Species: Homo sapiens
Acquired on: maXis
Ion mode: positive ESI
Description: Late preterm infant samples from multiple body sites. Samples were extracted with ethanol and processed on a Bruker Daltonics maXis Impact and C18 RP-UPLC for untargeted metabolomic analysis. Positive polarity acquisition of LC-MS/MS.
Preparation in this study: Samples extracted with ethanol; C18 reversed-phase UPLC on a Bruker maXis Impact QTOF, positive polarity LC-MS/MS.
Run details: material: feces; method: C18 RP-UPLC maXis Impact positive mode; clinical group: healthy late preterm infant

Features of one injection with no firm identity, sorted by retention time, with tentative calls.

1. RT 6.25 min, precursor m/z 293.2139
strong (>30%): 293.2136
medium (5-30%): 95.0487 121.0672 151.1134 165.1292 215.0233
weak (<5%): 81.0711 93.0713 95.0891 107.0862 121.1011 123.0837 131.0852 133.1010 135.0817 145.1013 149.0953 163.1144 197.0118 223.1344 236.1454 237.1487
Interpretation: No annotation.

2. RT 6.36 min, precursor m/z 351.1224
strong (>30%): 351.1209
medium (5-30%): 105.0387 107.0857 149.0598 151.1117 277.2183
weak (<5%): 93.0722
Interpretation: The ion is C21H19O5+. This scan alone may not settle the call.

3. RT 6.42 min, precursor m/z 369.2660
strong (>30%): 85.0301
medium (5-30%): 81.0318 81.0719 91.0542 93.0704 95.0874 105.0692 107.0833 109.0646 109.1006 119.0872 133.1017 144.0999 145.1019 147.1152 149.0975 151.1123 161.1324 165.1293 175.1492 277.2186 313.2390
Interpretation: The ion is C21H37O5+. This scan alone may not settle the call. Some main peaks are unassigned, so the spectrum may be mixed.
